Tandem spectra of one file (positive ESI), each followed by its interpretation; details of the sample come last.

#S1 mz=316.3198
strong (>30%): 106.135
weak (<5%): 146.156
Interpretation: Tentative composition C19H42NO2+. A better scan would help confirm this. Some main peaks are unassigned, so the spectrum may be mixed. Eluted at 11.4 min.

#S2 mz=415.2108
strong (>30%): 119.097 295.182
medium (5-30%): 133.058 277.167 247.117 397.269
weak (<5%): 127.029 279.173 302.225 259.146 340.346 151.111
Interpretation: Tentative composition C22H32NaO6+. A better scan would help confirm this. Some main peaks are unassigned, so the spectrum may be mixed. Eluted at 11.3 min.

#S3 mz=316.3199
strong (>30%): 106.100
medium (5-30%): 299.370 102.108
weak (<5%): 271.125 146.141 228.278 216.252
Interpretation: Tentative composition C19H42NO2+. A better scan would help confirm this. Some main peaks are unassigned, so the spectrum may be mixed. Eluted at 11.4 min.

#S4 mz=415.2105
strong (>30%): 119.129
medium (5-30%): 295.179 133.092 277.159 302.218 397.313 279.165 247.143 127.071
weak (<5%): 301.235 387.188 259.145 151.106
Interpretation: Tentative composition C22H32NaO6+. A better scan would help confirm this. Some main peaks are unassigned, so the spectrum may be mixed. Eluted at 11.4 min.

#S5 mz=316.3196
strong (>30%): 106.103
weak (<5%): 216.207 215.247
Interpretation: Tentative composition C19H42NO2+. A better scan would help confirm this. Some main peaks are unassigned, so the spectrum may be mixed. Eluted at 11.3 min.

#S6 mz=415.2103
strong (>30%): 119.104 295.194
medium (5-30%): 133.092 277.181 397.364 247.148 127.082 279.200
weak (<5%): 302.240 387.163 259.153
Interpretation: Tentative composition C24H31O6+. A better scan would help confirm this. Some main peaks are unassigned, so the spectrum may be mixed. Eluted at 11.3 min.

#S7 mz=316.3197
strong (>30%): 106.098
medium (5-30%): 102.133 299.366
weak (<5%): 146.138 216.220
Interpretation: Tentative composition C19H42NO2+. A better scan would help confirm this. Some main peaks are unassigned, so the spectrum may be mixed. Eluted at 11.3 min.

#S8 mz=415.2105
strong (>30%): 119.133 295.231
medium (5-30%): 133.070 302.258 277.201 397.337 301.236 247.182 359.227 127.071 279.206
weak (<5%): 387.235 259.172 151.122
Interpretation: Tentative composition C24H31O6+. A better scan would help confirm this. Some main peaks are unassigned, so the spectrum may be mixed. Eluted at 11.4 min.

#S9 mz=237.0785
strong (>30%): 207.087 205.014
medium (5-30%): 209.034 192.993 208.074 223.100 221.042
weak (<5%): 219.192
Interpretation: Reads as siloxane background ion. A better scan would help confirm this. Eluted at 11.4 min.

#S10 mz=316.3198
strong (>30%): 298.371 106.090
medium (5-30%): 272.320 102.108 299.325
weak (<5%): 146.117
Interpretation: Tentative composition C19H42NO2+. A better scan would help confirm this. Some main peaks are unassigned, so the spectrum may be mixed. Eluted at 11.3 min.

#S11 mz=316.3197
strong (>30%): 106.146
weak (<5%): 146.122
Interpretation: Tentative composition C19H42NO2+. A better scan would help confirm this. Some main peaks are unassigned, so the spectrum may be mixed. Eluted at 11.3 min.

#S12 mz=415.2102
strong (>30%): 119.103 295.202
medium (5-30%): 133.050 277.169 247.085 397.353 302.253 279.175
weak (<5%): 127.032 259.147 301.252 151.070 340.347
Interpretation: Tentative composition C24H31O6+. A better scan would help confirm this. Some main peaks are unassigned, so the spectrum may be mixed. Eluted at 11.4 min.

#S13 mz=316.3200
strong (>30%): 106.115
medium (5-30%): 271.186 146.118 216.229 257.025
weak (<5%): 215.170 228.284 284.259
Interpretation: Tentative composition C19H42NO2+. A better scan would help confirm this. Some main peaks are unassigned, so the spectrum may be mixed. Eluted at 11.4 min.

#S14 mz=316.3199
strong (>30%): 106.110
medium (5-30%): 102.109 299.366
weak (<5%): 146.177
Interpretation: Tentative composition C19H42NO2+. A better scan would help confirm this. Some main peaks are unassigned, so the spectrum may be mixed. Eluted at 11.4 min.

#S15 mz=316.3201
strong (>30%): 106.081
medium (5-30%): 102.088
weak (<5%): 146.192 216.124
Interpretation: Tentative composition C19H42NO2+. A better scan would help confirm this. Some main peaks are unassigned, so the spectrum may be mixed. Eluted at 11.3 min.

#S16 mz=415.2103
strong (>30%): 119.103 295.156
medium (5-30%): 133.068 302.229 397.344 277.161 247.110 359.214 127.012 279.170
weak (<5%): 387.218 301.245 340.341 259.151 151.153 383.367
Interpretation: Tentative composition C24H31O6+. A better scan would help confirm this. Some main peaks are unassigned, so the spectrum may be mixed. Eluted at 11.4 min.

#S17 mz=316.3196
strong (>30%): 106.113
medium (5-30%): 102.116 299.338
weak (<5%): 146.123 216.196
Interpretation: Tentative composition C19H42NO2+. A better scan would help confirm this. Some main peaks are unassigned, so the spectrum may be mixed. Eluted at 11.4 min.

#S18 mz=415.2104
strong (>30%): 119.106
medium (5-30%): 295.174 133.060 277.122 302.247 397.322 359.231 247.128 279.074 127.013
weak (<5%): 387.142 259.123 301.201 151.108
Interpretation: Tentative composition C22H32NaO6+. A better scan would help confirm this. Eluted at 11.4 min.
Peak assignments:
119.106 = C6H15O2+
247.128 = C13H20NaO3+
277.122 = C19H17O2+

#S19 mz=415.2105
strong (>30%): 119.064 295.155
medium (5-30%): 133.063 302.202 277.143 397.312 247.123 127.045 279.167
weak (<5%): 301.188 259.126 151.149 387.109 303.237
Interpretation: Tentative composition C24H31O6+. A better scan would help confirm this. Some main peaks are unassigned, so the spectrum may be mixed. Eluted at 11.4 min.

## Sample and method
Organism or sample type: Homo sapiens
Acquired on: LTQ Orbitrap Velos (Thermo Scientific)
Study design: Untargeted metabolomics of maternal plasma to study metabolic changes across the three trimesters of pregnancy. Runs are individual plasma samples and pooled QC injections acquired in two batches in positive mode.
Material: maternal plasma
Title: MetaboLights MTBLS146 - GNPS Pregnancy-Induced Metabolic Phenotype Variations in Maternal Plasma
Keywords: Homo sapiens
